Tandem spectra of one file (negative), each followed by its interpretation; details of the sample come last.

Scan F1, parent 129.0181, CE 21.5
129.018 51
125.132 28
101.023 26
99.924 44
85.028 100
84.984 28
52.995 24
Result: Reads as inorganic or metal-containing ion. (p = 0.80) The spectrum may be mixed. tR 760 s.

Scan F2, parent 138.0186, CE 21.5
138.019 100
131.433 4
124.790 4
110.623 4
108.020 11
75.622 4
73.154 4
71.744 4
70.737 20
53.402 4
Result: Reads as inorganic or metal-containing ion. A better scan would help confirm this. (p = 0.78). tR 755 s.

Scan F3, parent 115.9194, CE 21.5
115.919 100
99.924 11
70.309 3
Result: Reads as inorganic or metal-containing ion. A better scan would help confirm this. (p = 0.78). tR 753 s.

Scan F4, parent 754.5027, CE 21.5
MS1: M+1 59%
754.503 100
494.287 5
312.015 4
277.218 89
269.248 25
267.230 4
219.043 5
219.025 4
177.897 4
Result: C41H73NO9P-; most likely C41H74NO9P as [M-H]-. No structure assigned. Class: Glycerophospholipids. (p = 0.75). tR 757 s.
Fragment ions: 219.043 C8H12O5P-; 269.248 C17H33O2-; 277.218 C18H29O2-; 494.287 C23H45NO8P-; 754.503 precursor

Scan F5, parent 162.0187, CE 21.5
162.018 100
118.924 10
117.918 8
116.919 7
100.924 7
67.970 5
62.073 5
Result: Reads as inorganic or metal-containing ion. (p = 0.80). tR 753 s.

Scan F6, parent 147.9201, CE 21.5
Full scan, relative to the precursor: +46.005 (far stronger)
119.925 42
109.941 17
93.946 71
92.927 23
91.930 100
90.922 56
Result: Reads as inorganic or metal-containing ion. (p = 0.80). tR 765 s.

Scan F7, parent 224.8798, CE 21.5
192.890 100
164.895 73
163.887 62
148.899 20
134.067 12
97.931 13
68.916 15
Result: Reads as inorganic or metal-containing ion. (p = 0.80). tR 751 s.

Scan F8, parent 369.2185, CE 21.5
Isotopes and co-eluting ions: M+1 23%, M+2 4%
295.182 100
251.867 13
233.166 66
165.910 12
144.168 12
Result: Ion formula probably C22H29N2O3-. A better scan would help confirm this. (p = 0.82). tR 751 s.
Fragment ions: 233.166 C14H21N2O-; 295.182 C19H23N2O- (loss of C3H6O2)

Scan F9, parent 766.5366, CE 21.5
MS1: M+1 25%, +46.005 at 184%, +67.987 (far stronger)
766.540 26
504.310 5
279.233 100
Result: C43H77NO8P-; most likely C43H78NO8P as [M-H]-. No structure assigned. (p = 0.99). tR 761 s.
Fragment ions: 279.233 C18H31O2-; 504.310 C25H47NO7P-; 766.540 precursor
Structure candidates, most likely first: 0.20 CCCCCC=CCC=CCCCCCCCC(=O)OCC(COP(=O)(O)OCCN(C)C)OC(=O)CCCCCCCC=CCC=CCCCCC as [M-H]-; 0.04 CCCCCC=CCC=CCCCCCCCC(=O)OCC(OC(=O)CCCCCCCC=CCC=CCCCCC)OP(=O)(O)OCC[N+](C)(C)C as [M-H]-; 0.76 other

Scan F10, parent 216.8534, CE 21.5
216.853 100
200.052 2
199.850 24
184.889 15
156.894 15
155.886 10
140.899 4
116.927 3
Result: Reads as inorganic or metal-containing ion. (p = 0.80). tR 767 s.

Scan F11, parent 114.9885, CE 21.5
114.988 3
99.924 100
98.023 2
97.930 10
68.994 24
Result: Reads as inorganic or metal-containing ion. A better scan would help confirm this. (p = 0.78) The spectrum may be mixed. tR 766 s.

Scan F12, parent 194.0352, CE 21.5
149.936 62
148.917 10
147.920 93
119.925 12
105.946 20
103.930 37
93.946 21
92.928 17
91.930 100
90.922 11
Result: Reads as inorganic or metal-containing ion. (p = 0.80) The spectrum may be mixed. tR 764 s.

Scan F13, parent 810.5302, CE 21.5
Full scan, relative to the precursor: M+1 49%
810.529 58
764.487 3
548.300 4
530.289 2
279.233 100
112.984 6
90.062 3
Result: Probably PS 38:4, C44H78NO10P, as [M-H]-. (p = 0.86). tR 764 s.
Fragment ions: 279.233 C18H31O2-; 548.300 C26H47NO9P-; 810.529 precursor

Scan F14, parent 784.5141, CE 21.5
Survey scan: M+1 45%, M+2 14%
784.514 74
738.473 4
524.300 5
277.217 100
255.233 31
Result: Probably PS 36:3, C42H76NO10P, as [M-H]-. (p = 0.85). tR 766 s.
Fragment ions: 255.233 C16H31O2-; 277.217 C18H29O2-; 524.300 C24H47NO9P-; 738.473 C40H69NO9P- (loss of C2H6O); 784.514 precursor

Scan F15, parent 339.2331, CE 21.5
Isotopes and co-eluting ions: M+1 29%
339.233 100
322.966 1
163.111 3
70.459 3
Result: Composition C23H31O2-; not identified further. A better scan would help confirm this. tR 762 s.

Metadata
Species: Solanum lycopersicum
MS platform: Thermo Q Exactive Plus Orbitrap
Preparation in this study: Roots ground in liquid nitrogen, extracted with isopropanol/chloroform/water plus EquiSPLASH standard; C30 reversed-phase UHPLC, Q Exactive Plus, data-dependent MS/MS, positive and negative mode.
Sample: extract: isopropanol/chloroform/methanol lipid extraction; strain: Moneymaker; material: roots; method: C30 reversed phase, negative mode; treatment: control (no waterlogging)
Study: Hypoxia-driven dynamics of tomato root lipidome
